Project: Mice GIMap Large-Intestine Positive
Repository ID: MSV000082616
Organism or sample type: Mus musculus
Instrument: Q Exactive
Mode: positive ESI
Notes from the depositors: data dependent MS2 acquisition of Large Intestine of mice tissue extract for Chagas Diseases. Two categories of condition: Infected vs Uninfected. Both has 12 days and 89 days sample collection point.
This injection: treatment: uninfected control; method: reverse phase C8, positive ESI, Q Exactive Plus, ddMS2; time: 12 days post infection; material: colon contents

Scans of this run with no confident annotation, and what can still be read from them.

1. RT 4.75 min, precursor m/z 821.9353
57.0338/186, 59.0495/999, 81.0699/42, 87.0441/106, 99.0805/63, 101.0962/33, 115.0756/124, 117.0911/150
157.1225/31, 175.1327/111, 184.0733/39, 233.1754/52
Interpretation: Small ions: 117.0911 C6H13O2+, 115.0756 C6H11O2+, 99.0805 C6H11O+, 87.0441 C4H7O2+, 59.0495 C3H7O+, 57.0338 C3H5O+.

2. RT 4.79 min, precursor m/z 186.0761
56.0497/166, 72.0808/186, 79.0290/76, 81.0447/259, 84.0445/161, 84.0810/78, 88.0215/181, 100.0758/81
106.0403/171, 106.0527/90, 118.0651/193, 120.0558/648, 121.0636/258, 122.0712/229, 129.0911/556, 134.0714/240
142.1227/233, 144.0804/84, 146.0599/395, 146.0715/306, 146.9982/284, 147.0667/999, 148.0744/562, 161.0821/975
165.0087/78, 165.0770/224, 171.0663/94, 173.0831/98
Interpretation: Tentative composition C8H12NO4+. Some main peaks are unassigned, so the spectrum may be mixed.

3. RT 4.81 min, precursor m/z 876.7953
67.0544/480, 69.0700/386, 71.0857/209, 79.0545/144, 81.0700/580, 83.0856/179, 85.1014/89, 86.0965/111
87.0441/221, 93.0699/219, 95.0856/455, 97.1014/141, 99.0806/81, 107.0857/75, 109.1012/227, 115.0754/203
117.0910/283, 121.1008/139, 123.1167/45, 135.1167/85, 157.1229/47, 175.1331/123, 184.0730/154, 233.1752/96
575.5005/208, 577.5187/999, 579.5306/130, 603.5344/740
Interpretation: Small ions: 135.1167 C10H15+, 121.1008 C9H13+, 117.0910 C6H13O2+, 115.0754 C6H11O2+, 109.1012 C8H13+, 107.0857 C8H11+, 99.0806 C6H11O+, 97.1014 C7H13+, 95.0856 C7H11+, 93.0699 C7H9+, 87.0441 C4H7O2+, 86.0965 C5H12N+, 85.1014 C6H13+, 83.0856 C6H11+, 81.0700 C6H9+, 79.0545 C6H7+, 71.0857 C5H11+, 69.0700 C5H9+, 67.0544 C5H7+.

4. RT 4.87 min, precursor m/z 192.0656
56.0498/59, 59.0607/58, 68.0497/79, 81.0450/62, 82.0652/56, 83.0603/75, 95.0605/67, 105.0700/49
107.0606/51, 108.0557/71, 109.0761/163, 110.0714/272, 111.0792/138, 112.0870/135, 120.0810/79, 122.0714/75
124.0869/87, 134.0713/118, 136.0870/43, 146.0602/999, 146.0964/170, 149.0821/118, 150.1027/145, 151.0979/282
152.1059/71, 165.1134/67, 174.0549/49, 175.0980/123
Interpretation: Likely formula C10H9NO3 ([M+H]+, ion C10H10NO3+).

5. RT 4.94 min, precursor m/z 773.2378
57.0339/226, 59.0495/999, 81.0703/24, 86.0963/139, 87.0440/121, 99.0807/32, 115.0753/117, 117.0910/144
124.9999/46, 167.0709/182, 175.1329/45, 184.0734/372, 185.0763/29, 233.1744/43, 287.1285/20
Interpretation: Small ions: 117.0910 C6H13O2+, 115.0753 C6H11O2+, 87.0440 C4H7O2+, 86.0963 C5H12N+, 59.0495 C3H7O+, 57.0339 C3H5O+.

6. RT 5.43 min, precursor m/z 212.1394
54.0343/111 <C3H4N+ (loss of C7H14N2O2)>, 55.0546/134 <C4H7+ (loss of C6H11N3O2)>, 56.0498/112 <C3H6N+ (loss of C7H12N2O2)>, 57.0702/109 <C4H9+ (loss of C6H9N3O2)>, 70.0653/408 <C4H8N+ (loss of C6H10N2O2)>, 71.0606/102 <C3H7N2+ (loss of C7H11NO2)>, 72.0809/100 <C4H10N+ (loss of C6H8N2O2)>, 81.0448/999 <C4H5N2+ (loss of C6H13NO2)>
81.0699/129 <C6H9+ (loss of C4H9N3O2)>, 84.0810/94 <C5H10N+ (loss of C5H8N2O2)>, 86.0964/362 <C5H12N+ (loss of C5H6N2O2)>, 98.0714/206 <C4H8N3+ (loss of C6H10O2)>, 110.0600/140 <C6H8NO+ (loss of C4H10N2O)>, 111.0915/261 <C6H11N2+ (loss of C4H7NO2)>, 112.0870/222 <C5H10N3+ (loss of C5H8O2)>, 114.0662/100 <C4H8N3O+ (loss of C6H10O)>
125.0710/311 <C6H9N2O+ (loss of C4H9NO)>, 125.1073/128 <C7H13N2+ (loss of C3H5NO2)>, 126.1023/101 <C6H12N3+ (loss of C4H6O2)>, 138.0551/381 <C7H8NO2+ (loss of C3H10N2)>, 166.0857/169 <C9H12NO2+ (loss of CH6N2)>, 166.1339/130 <C9H16N3+ (loss of CH2O2)>, 167.0816/98 <C8H11N2O2+ (loss of C2H7N)>, 172.0746/122
184.0970/110, 185.0824/98, 195.0769/293, 212.1407/708 <C10H18N3O2+ precursor>
Interpretation: Likely formula C10H17N3O2 ([M+H]+, ion C10H18N3O2+). Confidence 0.90.
Ranked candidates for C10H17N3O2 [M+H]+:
  2-(1H-imidazol-5-ylmethylamino)-4-methylpentanoic acid, CC(C)CC(NCc1cnc[nH]1)C(=O)O: 13%
  CCC(C)C(NCc1cnc[nH]1)C(=O)O (in silico): 11%
  none of these: 76%

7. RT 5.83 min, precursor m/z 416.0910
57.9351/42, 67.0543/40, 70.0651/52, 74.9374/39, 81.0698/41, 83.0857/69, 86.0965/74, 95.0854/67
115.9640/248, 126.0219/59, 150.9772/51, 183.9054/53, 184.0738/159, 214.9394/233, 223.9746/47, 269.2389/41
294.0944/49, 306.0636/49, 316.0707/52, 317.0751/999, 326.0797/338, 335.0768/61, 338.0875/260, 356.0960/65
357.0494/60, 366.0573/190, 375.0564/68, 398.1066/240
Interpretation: Small ions: 95.0854 C7H11+, 86.0965 C5H12N+, 83.0857 C6H11+, 70.0651 C4H8N+.
